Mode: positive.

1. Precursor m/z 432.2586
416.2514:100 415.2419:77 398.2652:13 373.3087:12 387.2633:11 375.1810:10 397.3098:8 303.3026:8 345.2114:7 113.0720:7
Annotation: Ion formula probably C21H38NO8+. This scan alone may not settle the call. Some main peaks are unassigned, so the spectrum may be mixed. Retention time: 1.7 min.

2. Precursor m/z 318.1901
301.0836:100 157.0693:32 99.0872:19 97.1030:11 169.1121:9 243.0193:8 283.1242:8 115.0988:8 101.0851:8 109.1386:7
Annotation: Composition C15H28NO6+; not identified further. This scan alone may not settle the call. Some main peaks are unassigned, so the spectrum may be mixed. Retention time: 1.7 min.

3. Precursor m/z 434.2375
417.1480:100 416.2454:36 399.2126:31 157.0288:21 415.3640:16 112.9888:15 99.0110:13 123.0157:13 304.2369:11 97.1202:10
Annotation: Ion formula probably C20H36NO9+. This scan alone may not settle the call. Some main peaks are unassigned, so the spectrum may be mixed. Retention time: 1.8 min.

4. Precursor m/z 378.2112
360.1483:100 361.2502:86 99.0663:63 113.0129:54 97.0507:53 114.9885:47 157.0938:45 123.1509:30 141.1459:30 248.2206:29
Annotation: Fragments with one fitting formula: 99.0663 C3H7N4+, 97.0507 C3H5N4+. No confident formula. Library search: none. Retention time: 1.9 min.

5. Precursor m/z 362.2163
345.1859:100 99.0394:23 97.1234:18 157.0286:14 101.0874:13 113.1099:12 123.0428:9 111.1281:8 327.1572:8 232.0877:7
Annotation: Composition C17H32NO7+; not identified further. This scan alone may not settle the call. Retention time: 1.9 min.

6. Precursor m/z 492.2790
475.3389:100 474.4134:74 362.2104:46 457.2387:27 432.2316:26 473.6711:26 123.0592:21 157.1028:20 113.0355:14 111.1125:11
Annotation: Composition C23H42NO10+; not identified further. This scan alone may not settle the call. Retention time: 2.0 min.

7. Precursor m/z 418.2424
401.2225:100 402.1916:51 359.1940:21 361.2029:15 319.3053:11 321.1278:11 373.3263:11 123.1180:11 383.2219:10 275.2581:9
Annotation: Ion formula probably C20H36NO8+. This scan alone may not settle the call. Some main peaks are unassigned, so the spectrum may be mixed. Retention time: 2.0 min.

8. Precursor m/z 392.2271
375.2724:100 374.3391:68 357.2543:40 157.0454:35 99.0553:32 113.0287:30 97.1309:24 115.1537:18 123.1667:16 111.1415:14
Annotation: Ion formula probably C18H34NO8+. This scan alone may not settle the call. Some main peaks are unassigned, so the spectrum may be mixed. Retention time: 2.2 min.

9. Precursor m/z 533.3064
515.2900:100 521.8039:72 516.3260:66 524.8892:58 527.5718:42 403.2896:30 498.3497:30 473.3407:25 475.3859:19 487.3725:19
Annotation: Ion formula probably C28H46NaO8+. This scan alone may not settle the call. Some main peaks are unassigned, so the spectrum may be mixed. Retention time: 2.3 min.

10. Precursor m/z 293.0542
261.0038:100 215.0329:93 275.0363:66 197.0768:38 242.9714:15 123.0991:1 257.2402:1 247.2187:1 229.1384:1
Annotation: Reads as inorganic or metal-containing ion. This scan alone may not settle the call. (p = 0.78). Retention time: 2.4 min.

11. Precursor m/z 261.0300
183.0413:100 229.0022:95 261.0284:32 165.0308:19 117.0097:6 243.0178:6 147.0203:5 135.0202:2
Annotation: Reads as metal adduct ion. (p = 0.72). Retention time: 2.4 min.

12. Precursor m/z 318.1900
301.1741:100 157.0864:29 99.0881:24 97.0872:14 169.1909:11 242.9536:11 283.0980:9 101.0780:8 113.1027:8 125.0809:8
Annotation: Composition C15H28NO6+; not identified further. This scan alone may not settle the call. Some main peaks are unassigned, so the spectrum may be mixed. Retention time: 2.4 min.

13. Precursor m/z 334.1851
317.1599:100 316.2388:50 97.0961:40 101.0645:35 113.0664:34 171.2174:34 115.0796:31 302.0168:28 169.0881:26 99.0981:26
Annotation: Composition C15H28NO7+; not identified further. This scan alone may not settle the call. Retention time: 2.5 min.

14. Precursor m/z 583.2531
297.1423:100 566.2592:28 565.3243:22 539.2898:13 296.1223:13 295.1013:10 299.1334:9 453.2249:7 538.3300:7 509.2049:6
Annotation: Ion formula probably C33H35N4O6+. This scan alone may not settle the call. Retention time: 2.5 min.

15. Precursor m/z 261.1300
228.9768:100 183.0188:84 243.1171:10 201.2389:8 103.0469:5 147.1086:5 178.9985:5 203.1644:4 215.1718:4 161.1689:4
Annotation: Composition C10H22NaO6+; not identified further. Another ion of the same compound would help confirm this. Retention time: 2.7 min.

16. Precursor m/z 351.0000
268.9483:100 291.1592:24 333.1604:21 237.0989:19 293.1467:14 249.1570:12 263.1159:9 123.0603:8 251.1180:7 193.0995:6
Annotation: Probably not a sample metabolite as such: salt cluster ion, C8H12O8Na5+. This scan alone may not settle the call. (p = 0.95). Retention time: 2.7 min.

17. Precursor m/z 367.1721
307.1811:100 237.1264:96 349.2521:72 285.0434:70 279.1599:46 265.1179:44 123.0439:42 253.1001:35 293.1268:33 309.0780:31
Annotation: Ion formula probably C17H28NaO7+. This scan alone may not settle the call. Retention time: 2.8 min.

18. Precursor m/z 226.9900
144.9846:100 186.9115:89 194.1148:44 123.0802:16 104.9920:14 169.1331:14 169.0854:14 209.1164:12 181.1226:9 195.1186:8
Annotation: Reads as inorganic or metal-containing ion. This scan alone may not settle the call. (p = 0.78). Retention time: 2.8 min.

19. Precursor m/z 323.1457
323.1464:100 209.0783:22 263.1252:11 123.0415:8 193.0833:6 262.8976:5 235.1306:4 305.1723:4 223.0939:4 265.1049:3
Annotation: C15H24NaO6+; most likely C15H24O6 as [M+Na]+. No structure assigned. (p = 0.75). Retention time: 2.8 min.
Fragment ions: 123.0415 C5H8NaO2+; 193.0833 C9H14NaO3+ (loss of C6H10O3); 209.0783 C9H14NaO4+ (loss of C6H10O2); 223.0939 C10H16NaO4+ (loss of C5H8O2); 235.1306 C12H20NaO3+ (loss of C3H4O3); 263.1252 C13H20NaO4+ (loss of C2H4O2); 265.1049 C12H18NaO5+ (loss of C3H6O); 323.1464 C15H24NaO6+ (precursor)

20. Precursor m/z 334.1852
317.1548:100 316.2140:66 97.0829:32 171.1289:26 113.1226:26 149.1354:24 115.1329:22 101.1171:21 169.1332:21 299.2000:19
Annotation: Composition C15H28NO7+; not identified further. This scan alone may not settle the call. Retention time: 2.9 min.

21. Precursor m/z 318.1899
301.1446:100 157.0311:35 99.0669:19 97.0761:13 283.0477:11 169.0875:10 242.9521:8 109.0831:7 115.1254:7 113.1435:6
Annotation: Composition C15H28NO6+; not identified further. This scan alone may not settle the call. Some main peaks are unassigned, so the spectrum may be mixed. Retention time: 2.9 min.

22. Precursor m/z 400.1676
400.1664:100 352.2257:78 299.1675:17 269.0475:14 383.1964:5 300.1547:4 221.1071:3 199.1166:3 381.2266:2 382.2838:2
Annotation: Composition C21H26N3O3S+; not identified further. This scan alone may not settle the call. Retention time: 3.0 min.

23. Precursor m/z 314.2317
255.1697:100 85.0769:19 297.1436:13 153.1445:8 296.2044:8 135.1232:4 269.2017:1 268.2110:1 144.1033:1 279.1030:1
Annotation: Ion formula probably C17H32NO4+. This scan alone may not settle the call. Retention time: 3.2 min.

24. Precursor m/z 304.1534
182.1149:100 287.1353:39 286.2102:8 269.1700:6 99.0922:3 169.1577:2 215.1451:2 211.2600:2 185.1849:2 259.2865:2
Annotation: Composition C17H22NO4+; not identified further. This scan alone may not settle the call. Retention time: 3.3 min.

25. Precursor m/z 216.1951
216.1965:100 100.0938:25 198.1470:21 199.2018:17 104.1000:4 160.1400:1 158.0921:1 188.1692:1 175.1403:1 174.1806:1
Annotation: Ion formula probably C12H26NO2+. This scan alone may not settle the call. Retention time: 3.3 min.

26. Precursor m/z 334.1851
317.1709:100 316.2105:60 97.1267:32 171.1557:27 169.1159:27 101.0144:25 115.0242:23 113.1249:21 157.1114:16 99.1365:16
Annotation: Composition C15H28NO7+; not identified further. This scan alone may not settle the call. Some main peaks are unassigned, so the spectrum may be mixed. Retention time: 3.5 min.

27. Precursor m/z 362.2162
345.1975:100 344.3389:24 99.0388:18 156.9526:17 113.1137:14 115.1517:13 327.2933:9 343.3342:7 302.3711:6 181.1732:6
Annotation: Composition C17H32NO7+; not identified further. This scan alone may not settle the call. Some main peaks are unassigned, so the spectrum may be mixed. Retention time: 3.5 min.

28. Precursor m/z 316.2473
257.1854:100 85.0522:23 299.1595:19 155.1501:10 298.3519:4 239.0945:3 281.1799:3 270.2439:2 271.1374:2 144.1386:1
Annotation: Composition C17H34NO4+; not identified further. This scan alone may not settle the call. Retention time: 3.5 min.

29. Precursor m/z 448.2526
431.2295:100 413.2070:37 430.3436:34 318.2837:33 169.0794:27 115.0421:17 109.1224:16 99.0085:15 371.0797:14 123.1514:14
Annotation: Ion formula probably C21H38NO9+. This scan alone may not settle the call. Retention time: 3.5 min.

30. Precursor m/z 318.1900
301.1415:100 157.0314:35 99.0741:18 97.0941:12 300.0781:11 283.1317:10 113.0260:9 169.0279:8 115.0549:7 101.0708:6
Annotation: Ion formula probably C15H28NO6+. This scan alone may not settle the call. Some main peaks are unassigned, so the spectrum may be mixed. Retention time: 3.7 min.

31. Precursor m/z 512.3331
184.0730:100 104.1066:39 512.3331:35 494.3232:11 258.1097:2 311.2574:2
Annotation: A weak lead: LPC 16:0;O, C24H50NO8P, [M+H]+. (p = 0.99). Retention time: 3.7 min.
Fragment ions: 104.1066 C5H14NO+; 184.0730 C5H15NO4P+; 494.3232 C24H49NO7P+ (loss of H2O); 512.3331 C24H51NO8P+ (precursor)

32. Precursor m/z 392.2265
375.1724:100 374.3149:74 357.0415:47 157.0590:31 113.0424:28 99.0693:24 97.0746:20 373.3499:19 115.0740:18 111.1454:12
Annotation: Ion formula probably C18H34NO8+. This scan alone may not settle the call. Retention time: 3.9 min.

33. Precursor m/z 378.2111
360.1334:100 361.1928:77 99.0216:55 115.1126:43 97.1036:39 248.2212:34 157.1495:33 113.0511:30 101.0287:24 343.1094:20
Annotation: Ion formula probably C17H32NO8+. This scan alone may not settle the call. Retention time: 4.0 min.

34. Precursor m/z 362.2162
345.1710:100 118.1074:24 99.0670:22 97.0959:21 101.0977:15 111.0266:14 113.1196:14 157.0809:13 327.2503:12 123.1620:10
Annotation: Composition C17H32NO7+; not identified further. This scan alone may not settle the call. Retention time: 4.1 min.

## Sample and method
MS platform: LTQ Velos ETD
Study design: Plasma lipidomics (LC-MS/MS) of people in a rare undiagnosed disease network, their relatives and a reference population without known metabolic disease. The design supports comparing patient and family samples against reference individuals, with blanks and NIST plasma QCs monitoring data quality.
Method: LC-MS/MS lipidomics positive mode
Run type: pooled QC
Data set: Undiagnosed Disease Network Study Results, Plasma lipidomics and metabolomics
